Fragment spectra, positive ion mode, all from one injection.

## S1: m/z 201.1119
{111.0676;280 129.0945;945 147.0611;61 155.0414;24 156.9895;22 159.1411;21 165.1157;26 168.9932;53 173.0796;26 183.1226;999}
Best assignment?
Ion formula probably C10H17O4+. A better scan would help confirm this. Much of the strong signal is not assigned to this ion. Retention 4.9 min.

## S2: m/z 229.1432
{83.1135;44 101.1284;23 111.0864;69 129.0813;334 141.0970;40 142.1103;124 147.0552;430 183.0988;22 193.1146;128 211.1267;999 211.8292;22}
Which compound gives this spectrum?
Ion formula probably C12H21O4+. A better scan would help confirm this. Much of the strong signal is not assigned to this ion. Retention 4.9 min.

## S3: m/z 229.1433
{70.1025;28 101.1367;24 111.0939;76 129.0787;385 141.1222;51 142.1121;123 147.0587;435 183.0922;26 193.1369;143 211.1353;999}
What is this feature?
Likely formula C12H20O4 ([M+H]+, ion C12H21O4+). Much of the strong signal is not assigned to this ion. Retention 4.9 min.

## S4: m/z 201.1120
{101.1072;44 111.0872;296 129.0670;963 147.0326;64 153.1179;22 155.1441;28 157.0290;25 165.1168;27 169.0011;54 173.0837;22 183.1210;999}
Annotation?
Ion formula probably C10H17O4+. A better scan would help confirm this. Much of the strong signal is not assigned to this ion. Retention 4.9 min.

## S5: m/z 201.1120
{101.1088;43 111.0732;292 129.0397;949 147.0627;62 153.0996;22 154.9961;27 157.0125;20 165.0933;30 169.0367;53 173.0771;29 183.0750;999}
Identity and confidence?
Ion formula probably C10H17O4+. A better scan would help confirm this. Much of the strong signal is not assigned to this ion. Retention 4.9 min.

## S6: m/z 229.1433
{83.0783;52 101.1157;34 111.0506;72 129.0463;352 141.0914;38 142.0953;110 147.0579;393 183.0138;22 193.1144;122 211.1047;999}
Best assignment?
The ion is C12H21O4+. A better scan would help confirm this. Much of the strong signal is not assigned to this ion. Retention 4.9 min.

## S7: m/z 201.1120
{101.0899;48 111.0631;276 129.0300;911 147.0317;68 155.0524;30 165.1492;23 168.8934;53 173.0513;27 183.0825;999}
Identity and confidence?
Ion formula probably C10H17O4+. A better scan would help confirm this. Much of the strong signal is not assigned to this ion. Retention 4.9 min.

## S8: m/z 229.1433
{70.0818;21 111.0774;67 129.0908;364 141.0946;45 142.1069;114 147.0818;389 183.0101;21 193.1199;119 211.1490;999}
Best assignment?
Ion formula probably C12H21O4+. A better scan would help confirm this. Much of the strong signal is not assigned to this ion. Retention 5.0 min.

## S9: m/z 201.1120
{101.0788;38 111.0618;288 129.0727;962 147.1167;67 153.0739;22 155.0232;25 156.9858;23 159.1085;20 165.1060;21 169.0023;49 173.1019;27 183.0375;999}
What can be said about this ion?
Ion formula probably C10H17O4+. A better scan would help confirm this. Much of the strong signal is not assigned to this ion. Retention 5.0 min.

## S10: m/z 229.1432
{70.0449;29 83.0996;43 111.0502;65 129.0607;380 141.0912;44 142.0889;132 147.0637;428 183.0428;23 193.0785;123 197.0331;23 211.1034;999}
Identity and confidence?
The ion is C12H21O4+. A better scan would help confirm this. Much of the strong signal is not assigned to this ion. Retention 5.0 min.

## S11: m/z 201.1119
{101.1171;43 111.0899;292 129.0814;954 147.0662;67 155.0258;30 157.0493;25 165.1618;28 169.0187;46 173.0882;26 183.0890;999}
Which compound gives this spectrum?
Ion formula probably C10H17O4+. A better scan would help confirm this. Much of the strong signal is not assigned to this ion. Retention 5.0 min.

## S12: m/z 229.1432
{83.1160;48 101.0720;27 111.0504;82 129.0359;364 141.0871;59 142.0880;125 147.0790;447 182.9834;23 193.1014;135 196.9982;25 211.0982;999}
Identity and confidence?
Ion formula probably C12H21O4+. A better scan would help confirm this. Much of the strong signal is not assigned to this ion. Retention 5.0 min.

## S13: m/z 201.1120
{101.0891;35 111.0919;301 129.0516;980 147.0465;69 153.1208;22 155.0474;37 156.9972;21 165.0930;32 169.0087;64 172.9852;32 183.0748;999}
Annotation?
Ion formula probably C10H17O4+. A better scan would help confirm this. Much of the strong signal is not assigned to this ion. Retention 5.0 min.

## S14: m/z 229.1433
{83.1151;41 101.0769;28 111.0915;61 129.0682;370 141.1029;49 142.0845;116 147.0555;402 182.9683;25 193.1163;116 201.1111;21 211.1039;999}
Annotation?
The ion is C12H21O4+. A better scan would help confirm this. Much of the strong signal is not assigned to this ion. Retention 5.0 min.

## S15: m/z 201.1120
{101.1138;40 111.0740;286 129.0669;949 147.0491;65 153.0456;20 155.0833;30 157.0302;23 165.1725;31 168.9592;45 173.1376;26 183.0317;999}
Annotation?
Ion formula probably C10H17O4+. A better scan would help confirm this. Much of the strong signal is not assigned to this ion. Retention 5.0 min.

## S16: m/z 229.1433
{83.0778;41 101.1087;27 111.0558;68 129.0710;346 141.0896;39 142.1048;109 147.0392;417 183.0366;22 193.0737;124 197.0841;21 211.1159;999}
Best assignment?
The ion is C12H21O4+. A better scan would help confirm this. Much of the strong signal is not assigned to this ion. Retention 5.0 min.

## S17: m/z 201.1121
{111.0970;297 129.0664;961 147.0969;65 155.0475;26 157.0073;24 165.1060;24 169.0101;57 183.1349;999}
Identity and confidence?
Ion formula probably C10H17O4+. A better scan would help confirm this. Much of the strong signal is not assigned to this ion. Retention 5.0 min.

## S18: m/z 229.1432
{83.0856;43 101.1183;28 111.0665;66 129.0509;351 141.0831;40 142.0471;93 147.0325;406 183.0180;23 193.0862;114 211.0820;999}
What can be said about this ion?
Ion formula probably C12H21O4+. A better scan would help confirm this. Much of the strong signal is not assigned to this ion. Retention 5.0 min.

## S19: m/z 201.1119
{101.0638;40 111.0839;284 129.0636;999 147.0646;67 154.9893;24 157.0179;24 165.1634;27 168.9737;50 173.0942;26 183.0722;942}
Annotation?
Ion formula probably C10H17O4+. A better scan would help confirm this. Much of the strong signal is not assigned to this ion. Retention 5.1 min.

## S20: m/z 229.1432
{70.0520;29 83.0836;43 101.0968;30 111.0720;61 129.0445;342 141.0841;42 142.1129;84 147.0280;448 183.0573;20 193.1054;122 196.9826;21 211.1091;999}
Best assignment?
Ion formula probably C12H21O4+. A better scan would help confirm this. Much of the strong signal is not assigned to this ion. Retention 5.1 min.

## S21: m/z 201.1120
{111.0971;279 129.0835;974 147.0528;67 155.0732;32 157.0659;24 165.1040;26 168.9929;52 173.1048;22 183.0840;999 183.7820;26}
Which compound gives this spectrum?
Ion formula probably C10H17O4+. A better scan would help confirm this. Much of the strong signal is not assigned to this ion. Retention 5.1 min.

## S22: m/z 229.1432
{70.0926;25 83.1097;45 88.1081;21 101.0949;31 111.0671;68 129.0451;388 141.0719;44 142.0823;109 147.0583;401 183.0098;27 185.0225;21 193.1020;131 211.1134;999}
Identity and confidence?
The ion is C12H21O4+. A better scan would help confirm this. Much of the strong signal is not assigned to this ion. Retention 5.1 min.

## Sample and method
Organism: Homo sapiens
MS platform: LTQ Orbitrap Velos (Thermo Scientific)
Material: maternal plasma
Data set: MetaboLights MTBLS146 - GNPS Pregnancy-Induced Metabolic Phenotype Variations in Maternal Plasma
